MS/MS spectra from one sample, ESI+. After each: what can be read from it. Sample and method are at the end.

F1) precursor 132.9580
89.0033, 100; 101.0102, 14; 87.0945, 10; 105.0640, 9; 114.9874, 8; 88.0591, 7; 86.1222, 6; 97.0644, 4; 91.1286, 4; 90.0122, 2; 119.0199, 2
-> Reads as inorganic or metal-containing ion. A better scan would help confirm this. Confidence 0.74. Observed at 1.0 min.

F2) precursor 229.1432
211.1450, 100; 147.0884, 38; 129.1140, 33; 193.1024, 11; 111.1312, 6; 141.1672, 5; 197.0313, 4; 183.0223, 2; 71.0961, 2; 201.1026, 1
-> Ion formula probably C12H21O4+. A better scan would help confirm this. Some main peaks are unassigned, so the spectrum may be mixed. Observed at 1.0 min.

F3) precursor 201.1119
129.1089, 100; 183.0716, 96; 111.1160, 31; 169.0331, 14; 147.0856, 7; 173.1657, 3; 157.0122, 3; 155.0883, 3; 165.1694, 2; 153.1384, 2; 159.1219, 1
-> Ion formula probably C10H17O4+. A better scan would help confirm this. Some main peaks are unassigned, so the spectrum may be mixed. Observed at 1.0 min.

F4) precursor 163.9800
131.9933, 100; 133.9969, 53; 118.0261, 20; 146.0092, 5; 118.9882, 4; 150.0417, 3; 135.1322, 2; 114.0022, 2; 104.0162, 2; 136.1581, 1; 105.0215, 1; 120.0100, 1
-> Reads as inorganic or metal-containing ion. A better scan would help confirm this. Confidence 0.78. Observed at 1.0 min.

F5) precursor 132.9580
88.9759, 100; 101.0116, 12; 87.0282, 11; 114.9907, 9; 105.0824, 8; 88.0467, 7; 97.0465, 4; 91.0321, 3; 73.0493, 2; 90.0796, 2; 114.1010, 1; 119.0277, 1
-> Reads as inorganic or metal-containing ion. A better scan would help confirm this. Confidence 0.78. Observed at 1.0 min.

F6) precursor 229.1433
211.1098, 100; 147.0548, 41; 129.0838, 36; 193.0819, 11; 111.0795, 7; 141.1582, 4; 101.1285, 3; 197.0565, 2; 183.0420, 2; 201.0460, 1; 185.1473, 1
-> Ion formula probably C12H21O4+. A better scan would help confirm this. Some main peaks are unassigned, so the spectrum may be mixed. Observed at 1.0 min.

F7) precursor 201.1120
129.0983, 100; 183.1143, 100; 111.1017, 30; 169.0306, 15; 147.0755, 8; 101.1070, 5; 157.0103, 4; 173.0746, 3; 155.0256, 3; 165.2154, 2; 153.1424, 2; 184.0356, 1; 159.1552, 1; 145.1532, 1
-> Ion formula probably C10H17O4+. A better scan would help confirm this. Some main peaks are unassigned, so the spectrum may be mixed. Observed at 1.0 min.

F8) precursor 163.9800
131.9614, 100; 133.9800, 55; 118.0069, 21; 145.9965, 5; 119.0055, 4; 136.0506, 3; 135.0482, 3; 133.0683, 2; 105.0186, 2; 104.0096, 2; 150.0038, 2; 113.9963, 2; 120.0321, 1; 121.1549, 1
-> Reads as inorganic or metal-containing ion. A better scan would help confirm this. Confidence 0.78. Observed at 1.1 min.

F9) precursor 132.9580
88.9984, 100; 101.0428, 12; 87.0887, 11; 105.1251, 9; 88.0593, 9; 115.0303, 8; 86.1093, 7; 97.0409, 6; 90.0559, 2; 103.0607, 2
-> Reads as inorganic or metal-containing ion. A better scan would help confirm this. Confidence 0.75. Observed at 1.1 min.

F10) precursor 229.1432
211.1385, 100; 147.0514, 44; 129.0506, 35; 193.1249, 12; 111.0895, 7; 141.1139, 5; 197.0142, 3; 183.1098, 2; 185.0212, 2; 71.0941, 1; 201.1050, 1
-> Ion formula probably C12H21O4+. A better scan would help confirm this. Some main peaks are unassigned, so the spectrum may be mixed. Observed at 1.1 min.

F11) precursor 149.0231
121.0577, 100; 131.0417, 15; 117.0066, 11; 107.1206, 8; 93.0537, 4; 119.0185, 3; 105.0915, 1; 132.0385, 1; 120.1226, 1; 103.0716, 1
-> Ion formula probably C8H5O3+. A better scan would help confirm this. Some main peaks are unassigned, so the spectrum may be mixed. Observed at 1.1 min.

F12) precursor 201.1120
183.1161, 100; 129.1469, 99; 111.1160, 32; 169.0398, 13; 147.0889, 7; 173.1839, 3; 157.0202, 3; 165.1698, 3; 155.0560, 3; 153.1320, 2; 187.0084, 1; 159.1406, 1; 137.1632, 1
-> Ion formula probably C10H17O4+. A better scan would help confirm this. Some main peaks are unassigned, so the spectrum may be mixed. Observed at 1.1 min.

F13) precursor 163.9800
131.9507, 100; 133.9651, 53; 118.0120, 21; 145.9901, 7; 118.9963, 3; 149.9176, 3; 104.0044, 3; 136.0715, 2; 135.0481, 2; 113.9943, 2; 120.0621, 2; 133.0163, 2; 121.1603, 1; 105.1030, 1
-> Reads as inorganic or metal-containing ion. A better scan would help confirm this. Confidence 0.78. Observed at 1.1 min.

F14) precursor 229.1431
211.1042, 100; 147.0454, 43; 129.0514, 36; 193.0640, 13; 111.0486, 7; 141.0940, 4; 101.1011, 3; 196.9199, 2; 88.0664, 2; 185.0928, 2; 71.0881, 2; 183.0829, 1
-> Ion formula probably C12H21O4+. A better scan would help confirm this. Some main peaks are unassigned, so the spectrum may be mixed. Observed at 1.1 min.

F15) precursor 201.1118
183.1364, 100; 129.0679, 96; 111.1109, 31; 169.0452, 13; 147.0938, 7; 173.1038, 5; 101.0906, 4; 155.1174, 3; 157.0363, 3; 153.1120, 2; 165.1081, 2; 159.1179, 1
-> Ion formula probably C10H17O4+. A better scan would help confirm this. Some main peaks are unassigned, so the spectrum may be mixed. Observed at 1.1 min.

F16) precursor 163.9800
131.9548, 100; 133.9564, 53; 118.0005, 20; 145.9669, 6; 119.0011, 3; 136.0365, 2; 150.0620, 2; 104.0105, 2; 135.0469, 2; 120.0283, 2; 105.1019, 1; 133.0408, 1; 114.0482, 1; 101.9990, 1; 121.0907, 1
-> Reads as inorganic or metal-containing ion. A better scan would help confirm this. Confidence 0.78. Observed at 1.1 min.

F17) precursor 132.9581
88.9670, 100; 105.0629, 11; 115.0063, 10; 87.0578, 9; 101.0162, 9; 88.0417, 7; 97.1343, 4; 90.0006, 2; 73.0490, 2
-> Reads as inorganic or metal-containing ion. A better scan would help confirm this. Confidence 0.75. Observed at 1.1 min.

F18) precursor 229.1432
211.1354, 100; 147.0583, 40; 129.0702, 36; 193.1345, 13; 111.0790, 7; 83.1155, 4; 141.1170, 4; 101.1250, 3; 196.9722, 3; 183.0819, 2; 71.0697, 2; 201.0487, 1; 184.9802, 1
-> Ion formula probably C12H21O4+. A better scan would help confirm this. Observed at 1.1 min.

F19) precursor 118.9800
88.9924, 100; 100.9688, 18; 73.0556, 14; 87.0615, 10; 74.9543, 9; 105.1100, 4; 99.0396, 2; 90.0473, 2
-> Reads as inorganic or metal-containing ion. A better scan would help confirm this. Confidence 0.78. Observed at 1.1 min.

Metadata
Sample origin: Homo sapiens
Acquired on: LTQ Orbitrap Velos (Thermo Scientific)
Study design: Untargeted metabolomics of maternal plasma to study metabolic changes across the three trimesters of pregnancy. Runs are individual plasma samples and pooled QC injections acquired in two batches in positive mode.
Material: maternal plasma
Project: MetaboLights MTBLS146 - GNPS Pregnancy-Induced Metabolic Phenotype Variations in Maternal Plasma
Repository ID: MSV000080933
